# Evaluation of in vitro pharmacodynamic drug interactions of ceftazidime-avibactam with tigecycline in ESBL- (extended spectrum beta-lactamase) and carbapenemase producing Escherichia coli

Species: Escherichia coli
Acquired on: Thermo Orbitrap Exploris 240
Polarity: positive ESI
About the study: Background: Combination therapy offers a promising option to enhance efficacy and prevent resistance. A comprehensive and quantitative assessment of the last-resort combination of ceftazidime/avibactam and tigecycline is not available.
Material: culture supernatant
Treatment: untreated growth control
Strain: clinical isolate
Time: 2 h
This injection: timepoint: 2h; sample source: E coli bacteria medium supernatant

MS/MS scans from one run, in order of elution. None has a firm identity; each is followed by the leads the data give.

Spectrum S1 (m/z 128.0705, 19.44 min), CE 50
128.0708 (69, C6H10NO2+ (precursor)), 100.0754 (87, C5H10NO+ (loss of CO)), 82.0651 (100, C5H8N+ (loss of CH2O2)), 70.0653 (38, C4H8N+ (loss of C2H2O2)), 55.0542 (54, C4H7+ (loss of C2H3NO2))
What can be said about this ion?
Likely formula C6H9NO2 ([M+H]+, ion C6H10NO2+). (p = 0.78)

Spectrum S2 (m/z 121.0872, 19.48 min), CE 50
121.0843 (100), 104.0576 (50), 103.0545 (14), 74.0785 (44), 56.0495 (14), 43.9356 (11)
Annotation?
Small ions: 56.0495 C3H6N+. The spectrum may be mixed.

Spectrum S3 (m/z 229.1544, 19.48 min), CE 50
229.1554 (2, C11H21N2O3+ (precursor)), 70.0650 (100, C4H8N+)
Identity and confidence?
Likely formula C11H20N2O3 ([M+H]+, ion C11H21N2O3+). (p = 0.72).
Structure candidates for C11H20N2O3 [M+H]+, most likely first: Pro-ile, CCC(C)C(NC(=O)C1CCCN1)C(=O)O: 0.12 | not listed: 0.88

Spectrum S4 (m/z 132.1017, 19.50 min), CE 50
114.0551 (3), 96.0443 (3), 86.0963 (100, C5H12N+ (loss of CH2O2)), 86.0602 (8, C4H8NO+ (loss of C2H6O)), 84.0444 (7, C4H6NO+ (loss of C2H8O)), 69.0697 (4, C5H9+ (loss of CH5NO2)), 69.0335 (3), 68.0493 (8, C4H6N+ (loss of C2H8O2)), 61.0107 (3), 58.0650 (3), 58.0287 (14, C2H4NO+ (loss of C4H10O)), 57.0334 (41, C3H5O+ (loss of C3H9NO)), 56.0494 (15, C3H6N+ (loss of C3H8O2)), 46.0287 (3), 45.0362 (2), 44.0494 (12, C2H6N+ (loss of C4H8O2)), 43.0541 (3), 41.0386 (7, C3H5+ (loss of C3H9NO2))
What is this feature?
Likely Leucine, CC(C)CC(N)C(=O)O or a close isomer (C6H13NO2, [M+H]+). Class: Carboxylic acids and derivatives. (p = 0.82).
Structure candidates for C6H13NO2 [M+H]+, most likely first: Leucine, CC(C)CC(N)C(=O)O: 0.82 | not listed: 0.18

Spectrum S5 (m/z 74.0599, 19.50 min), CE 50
74.0599 (100, C3H8NO+ (precursor)), 68.9692 (5), 62.6120 (6), 57.0333 (35, C3H5O+ (loss of NH3)), 57.0303 (8), 56.0494 (90, C3H6N+ (loss of H2O)), 46.7915 (6), 46.0652 (12, C2H8N+ (loss of CO)), 40.5828 (5)
What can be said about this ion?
Likely formula C3H7NO ([M+H]+, ion C3H8NO+). (p = 0.98).
Structure candidates for C3H7NO [M+H]+, most likely first: Aminoacetone, CC(=O)CN: 0.18 | 3-Aminopropanal, NCCC=O: 0.06 | Alaninal, CC(N)C=O: 0.05 | not listed: 0.71

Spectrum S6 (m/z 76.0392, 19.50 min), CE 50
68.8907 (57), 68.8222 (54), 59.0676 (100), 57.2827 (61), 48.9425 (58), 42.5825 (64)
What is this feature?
Tentative composition C2H6NO2+. Some main peaks are unassigned, so the spectrum may be mixed.

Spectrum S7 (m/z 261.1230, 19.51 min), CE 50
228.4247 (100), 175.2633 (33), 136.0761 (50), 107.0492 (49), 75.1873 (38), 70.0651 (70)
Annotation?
[M+H]+ of C14H16N2O3; a weak lead is cyclo(tyrosyl-prolyl), O=C1NC(Cc2ccc(O)cc2)C(=O)N2CCCC12 or something close to it. Some main peaks are unassigned, so the spectrum may be mixed.

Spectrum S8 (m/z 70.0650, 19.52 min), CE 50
70.0650 (100, C4H8N+ (precursor)), 68.0495 (1), 43.0541 (1, C3H7+ (loss of HCN)), 41.0384 (1, C3H5+ (loss of CH3N))
Annotation?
Ion formula C4H8N+; adduct and structure open. (p = 0.99)

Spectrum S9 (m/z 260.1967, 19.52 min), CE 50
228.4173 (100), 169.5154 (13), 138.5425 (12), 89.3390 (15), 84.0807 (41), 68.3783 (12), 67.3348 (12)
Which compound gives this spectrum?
Ion formula C12H26N3O3+; adduct and structure open. This scan alone may not settle the call. Some main peaks are unassigned, so the spectrum may be mixed.

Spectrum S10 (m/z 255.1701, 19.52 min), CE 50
103.1413 (54), 103.0697 (51), 86.0963 (100, C5H12N+), 70.0652 (69, C4H8N+)
What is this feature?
Ion formula C13H23N2O3+; adduct and structure open. This scan alone may not settle the call. (p = 0.93)

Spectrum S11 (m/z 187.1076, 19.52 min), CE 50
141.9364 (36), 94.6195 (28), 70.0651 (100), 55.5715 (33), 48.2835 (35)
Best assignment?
Ion formula C8H15N2O3+; adduct and structure open. This scan alone may not settle the call. Some main peaks are unassigned, so the spectrum may be mixed.

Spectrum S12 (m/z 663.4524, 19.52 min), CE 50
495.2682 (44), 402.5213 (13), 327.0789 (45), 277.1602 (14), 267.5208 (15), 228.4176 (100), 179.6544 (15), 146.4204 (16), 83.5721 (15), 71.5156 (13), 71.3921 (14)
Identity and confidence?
Ion formula C42H64O4P+; adduct and structure open. This scan alone may not settle the call. Some main peaks are unassigned, so the spectrum may be mixed.

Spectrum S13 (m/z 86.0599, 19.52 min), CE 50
86.0600 (12, C4H8NO+ (precursor)), 69.0698 (38), 69.0331 (4), 58.0651 (4), 57.0572 (8), 44.0494 (100, C2H6N+ (loss of C2H2O)), 43.0542 (26, C3H7+ (loss of HNCO)), 42.0337 (2), 41.0385 (34, C3H5+ (loss of CH3NO))
Identity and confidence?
Likely formula C4H7NO ([M+H]+, ion C4H8NO+). (p = 0.90) The spectrum may be mixed.
Structure candidates for C4H7NO [M+H]+, most likely first: pyrrolidin-3-one, O=C1CCNC1: 0.10 | 2-methylazetidin-3-one, CC1NCC1=O: 0.03 | not listed: 0.87

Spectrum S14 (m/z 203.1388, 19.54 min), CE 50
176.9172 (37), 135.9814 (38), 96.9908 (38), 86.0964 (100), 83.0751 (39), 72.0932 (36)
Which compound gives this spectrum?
Ion formula C9H19N2O3+; adduct and structure open. This scan alone may not settle the call.

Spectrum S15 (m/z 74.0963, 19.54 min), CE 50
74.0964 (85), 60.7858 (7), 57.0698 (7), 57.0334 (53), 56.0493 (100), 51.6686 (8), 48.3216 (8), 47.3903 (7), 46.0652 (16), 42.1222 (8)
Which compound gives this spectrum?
Likely formula C4H11N ([M+H]+, ion C4H12N+). The spectrum may be mixed.

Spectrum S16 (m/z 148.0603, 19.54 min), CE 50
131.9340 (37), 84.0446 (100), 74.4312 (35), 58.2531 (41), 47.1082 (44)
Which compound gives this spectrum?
Ion formula C5H10NO4+; adduct and structure open. This scan alone may not settle the call. Some main peaks are unassigned, so the spectrum may be mixed. The spectrum may be mixed.

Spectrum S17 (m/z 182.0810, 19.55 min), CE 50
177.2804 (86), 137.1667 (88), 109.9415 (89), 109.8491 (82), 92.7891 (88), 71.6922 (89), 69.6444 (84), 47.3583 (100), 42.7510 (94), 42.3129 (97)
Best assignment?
Tentative composition C9H12NO3+. Some main peaks are unassigned, so the spectrum may be mixed.

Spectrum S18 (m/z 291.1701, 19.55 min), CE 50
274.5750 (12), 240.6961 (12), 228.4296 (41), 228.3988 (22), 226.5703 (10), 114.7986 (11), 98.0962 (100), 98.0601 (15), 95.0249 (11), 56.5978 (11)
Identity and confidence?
Likely formula C16H22N2O3 ([M+H]+, ion C16H23N2O3+).

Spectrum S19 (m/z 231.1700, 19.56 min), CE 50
212.8043 (4), 115.8571 (4), 94.9805 (4), 93.8651 (4), 86.0964 (91, C5H12N+), 72.0807 (100, C4H10N+), 70.9677 (4), 70.0651 (6, C4H8N+), 69.0697 (9, C5H9+), 55.0542 (16, C4H7+)
Which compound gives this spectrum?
[M+H]+ of C11H22N2O3; a weak lead is ValylIsoleucine, CCC(C)C(NC(=O)C(N)C(C)C)C(=O)O or something close to it. Class: Carboxylic acids and derivatives. (p = 0.54)

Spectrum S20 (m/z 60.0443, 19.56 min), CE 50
60.0443 (100, C2H6NO+ (precursor)), 43.0178 (47, C2H3O+ (loss of NH3)), 42.0338 (4, C2H4N+ (loss of H2O))
Best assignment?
Ion formula C2H6NO+; adduct and structure open. Class: Carboximidic acids and derivatives. May be an in-source fragment. (p = 1.00)

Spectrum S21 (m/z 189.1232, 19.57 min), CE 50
86.0966 (100, C5H12N+), 72.0810 (34, C4H10N+), 63.9311 (30), 60.9158 (26)
Best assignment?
Likely formula C8H16N2O3 ([M+H]+, ion C8H17N2O3+). Class: Carboxylic acids and derivatives. (p = 0.75).
Structure candidates for C8H16N2O3 [M+H]+, most likely first: Gly-Ile, CCC(C)C(NC(=O)CN)C(=O)O: 0.20 | not listed: 0.80

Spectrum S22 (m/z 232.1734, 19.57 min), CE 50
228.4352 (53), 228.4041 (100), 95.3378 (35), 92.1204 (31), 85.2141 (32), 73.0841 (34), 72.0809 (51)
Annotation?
Ion formula C11H23N2O3+; adduct and structure open. What was isolated is the M+1 isotope of that ion.

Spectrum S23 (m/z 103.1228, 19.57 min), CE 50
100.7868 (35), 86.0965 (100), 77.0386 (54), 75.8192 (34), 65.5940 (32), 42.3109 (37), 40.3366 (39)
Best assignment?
[M+H]+ of C5H14N2, probably Cadaverine, NCCCCCN. Some main peaks are unassigned, so the spectrum may be mixed.

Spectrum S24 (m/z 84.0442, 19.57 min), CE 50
84.0443 (100, C4H6NO+ (precursor)), 56.0494 (94, C3H6N+ (loss of CO)), 50.5350 (11), 48.5812 (11), 45.2971 (12), 42.8278 (13)
Which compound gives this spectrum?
Ion formula C4H6NO+; adduct and structure open. This scan alone may not settle the call. (p = 0.96) The spectrum may be mixed.

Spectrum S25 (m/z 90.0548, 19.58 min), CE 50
76.1523 (4), 61.1440 (4), 54.4312 (4), 44.0494 (100, C2H6N+ (loss of CH2O2))
What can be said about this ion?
Likely formula C3H7NO2 ([M+H]+, ion C3H8NO2+). This scan alone may not settle the call. (p = 0.78).
Structure candidates for C3H7NO2 [M+H]+, most likely first: Alanine, CC(N)C(=O)O: 0.31 | not listed: 0.69
